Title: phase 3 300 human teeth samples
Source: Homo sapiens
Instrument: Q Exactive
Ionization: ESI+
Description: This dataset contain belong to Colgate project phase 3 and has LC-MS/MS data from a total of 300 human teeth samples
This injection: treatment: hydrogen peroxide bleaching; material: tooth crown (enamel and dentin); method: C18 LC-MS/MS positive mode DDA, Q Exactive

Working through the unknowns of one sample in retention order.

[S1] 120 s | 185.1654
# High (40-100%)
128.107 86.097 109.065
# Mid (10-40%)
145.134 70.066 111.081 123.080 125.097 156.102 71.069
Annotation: Ion formula probably C10H21N2O+. (p = 0.52).
Peaks: m/z 145.134 C7H17N2O+ loss of C3H4; m/z 128.107 C7H14NO+ loss of C3H7N; m/z 125.097 C8H13O+ loss of C2H8N2; m/z 111.081 C7H11O+ loss of C3H10N2; m/z 86.097 C5H12N+ loss of C5H9NO; m/z 70.066 C4H8N+

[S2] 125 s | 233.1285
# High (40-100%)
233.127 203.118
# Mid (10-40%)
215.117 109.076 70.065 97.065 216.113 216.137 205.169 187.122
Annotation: Losses from the precursor: H2O to 215.117, CH2O to 203.118, CH2O2 to 187.122. Ranked ion formulas (unconfirmed): C13H17N2O2+ (score 0.93, explains 59%). Top candidate: [M+H]+ of C13H16N2O2. Assuming C13H17N2O2+: fragment formulas: 215.117 C13H15N2O+, 203.118 C12H15N2O+, 109.076 C6H9N2+, 97.065 C6H9O+, 70.065 C4H8N+.

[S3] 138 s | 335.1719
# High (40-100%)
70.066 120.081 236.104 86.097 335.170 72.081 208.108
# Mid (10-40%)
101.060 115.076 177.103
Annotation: Ranked ion formulas (unconfirmed): C16H23N4O4+ (score 0.51, explains 100%). Top candidate: [M+H]+ of C16H22N4O4. Assuming C16H23N4O4+: fragments: 236.104 C11H14N3O3+, 208.108 C10H14N3O2+, 177.103 C10H13N2O+, 120.081 C8H10N+, 115.076 C6H11O2+, 101.060 C5H9O2+, 86.097 C5H12N+, 72.081 C4H10N+, 70.066 C4H8N+.

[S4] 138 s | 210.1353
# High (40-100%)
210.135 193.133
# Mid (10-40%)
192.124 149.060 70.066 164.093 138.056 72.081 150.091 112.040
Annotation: [M+H]+ of C9H15N5O; best candidate, uncertain: minoxidil, N=c1nc(N2CCCCC2)cc(N)n1O. Likely class: Organonitrogen compounds. (p = 0.62).
Peaks: m/z 210.135 precursor; m/z 193.133 C9H15N5+•; m/z 192.124 C9H14N5+ loss of H2O; m/z 164.093 C7H10N5+ loss of C2H6O; m/z 72.081 C4H10N+; m/z 70.066 C4H8N+
Ranked candidates for C9H15N5O [M+H]+: minoxidil, N=c1nc(N2CCCCC2)cc(N)n1O (0.78); something else (0.22)

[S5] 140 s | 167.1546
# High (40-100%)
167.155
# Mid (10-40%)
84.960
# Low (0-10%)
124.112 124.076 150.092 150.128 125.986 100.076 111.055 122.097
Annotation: Ion formula probably C10H19N2+. This ion alone may not settle the call.

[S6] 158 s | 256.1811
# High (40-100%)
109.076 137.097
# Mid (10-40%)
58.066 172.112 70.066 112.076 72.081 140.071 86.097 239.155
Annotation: Losses from the precursor: NH3 to 239.155. By mass alone: 172.112 C12H14N+, 109.076 C6H9N2+, 86.097 C5H12N+, 72.081 C4H10N+, 70.066 C4H8N+, 58.066 C3H8N+. Commonly read as 70.066 (proline immonium), though other structures fit.

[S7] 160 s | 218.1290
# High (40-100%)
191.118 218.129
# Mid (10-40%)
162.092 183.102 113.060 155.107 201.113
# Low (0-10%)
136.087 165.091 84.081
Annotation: Ion formula probably C12H16N3O+. This ion alone may not settle the call. (p = 0.79).
Peaks: m/z 218.129 precursor; m/z 191.118 C11H15N2O+ loss of HCN; m/z 162.092 C10H12NO+ loss of C2H4N2; m/z 136.087 C7H10N3+ loss of C5H6O; m/z 84.081 C5H10N+

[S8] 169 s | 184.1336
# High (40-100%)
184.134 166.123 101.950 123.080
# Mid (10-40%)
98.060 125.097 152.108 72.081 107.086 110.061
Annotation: C10H18NO2+; most likely C10H17NO2 as [M+H]+. No structure assigned. (p = 0.84).
Peaks: m/z 184.134 precursor; m/z 166.123 C10H16NO+ loss of H2O; m/z 152.108 C9H14NO+ loss of CH4O; m/z 125.097 C8H13O+ loss of C2H5NO; m/z 123.080 C8H11O+ loss of C2H7NO; m/z 110.061 C6H8NO+ loss of C4H10O; m/z 107.086 C8H11+ loss of C2H7NO2; m/z 98.060 C5H8NO+ loss of C5H10O; m/z 72.081 C4H10N+

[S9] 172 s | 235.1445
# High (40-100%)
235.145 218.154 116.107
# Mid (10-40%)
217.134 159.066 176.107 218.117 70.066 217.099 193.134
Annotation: The ion is C13H19N2O2+. (p = 0.99).
Peaks: m/z 235.145 precursor; m/z 217.134 C13H17N2O+ loss of H2O; m/z 193.134 C11H17N2O+ loss of C2H2O; m/z 176.107 C11H14NO+ loss of C2H5NO; m/z 116.107 C6H14NO+; m/z 70.066 C4H8N+

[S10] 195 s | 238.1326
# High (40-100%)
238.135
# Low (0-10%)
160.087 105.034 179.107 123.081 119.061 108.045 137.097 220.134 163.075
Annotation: By mass alone: 160.087 C9H10N3+, 119.061 C7H7N2+.

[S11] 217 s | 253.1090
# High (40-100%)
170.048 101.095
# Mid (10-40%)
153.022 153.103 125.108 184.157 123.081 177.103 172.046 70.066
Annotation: By mass alone: 123.081 C8H11O+, 70.066 C4H8N+. Ranked ion formulas (unconfirmed): C14H13N4O+ (score 0.76, explains 69%). Top candidate: [M+H]+ of C14H12N4O.

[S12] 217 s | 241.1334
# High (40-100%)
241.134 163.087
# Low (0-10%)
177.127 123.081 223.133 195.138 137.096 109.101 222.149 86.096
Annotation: C15H17N2O+; most likely C15H16N2O as [M+H]+. No structure assigned. (p = 0.87).
Peaks: m/z 241.134 precursor; m/z 163.087 C9H11N2O+ loss of C6H6; m/z 137.096 C9H13O+; m/z 123.081 C8H11O+; m/z 109.101 C8H13+; m/z 86.096 C5H12N+

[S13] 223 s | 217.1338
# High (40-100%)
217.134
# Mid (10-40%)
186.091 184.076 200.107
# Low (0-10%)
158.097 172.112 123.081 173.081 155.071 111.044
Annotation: Losses from the precursor: NH3 to 200.107, CH5N to 186.091, CH3NO to 172.112. Ranked ion formulas (unconfirmed): C13H17N2O+ (score 0.84, explains 70%). Top candidate: [M+H]+ of C13H16N2O. Assuming C13H17N2O+: assigned ions: 200.107 C13H14NO+, 186.091 C12H12NO+, 172.112 C12H14N+, 158.097 C11H12N+, 123.081 C8H11O+.

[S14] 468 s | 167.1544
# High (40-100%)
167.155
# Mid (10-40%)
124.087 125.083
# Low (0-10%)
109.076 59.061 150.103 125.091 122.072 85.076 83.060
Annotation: Ion formula probably C10H19N2+. The call may need more than this one scan.
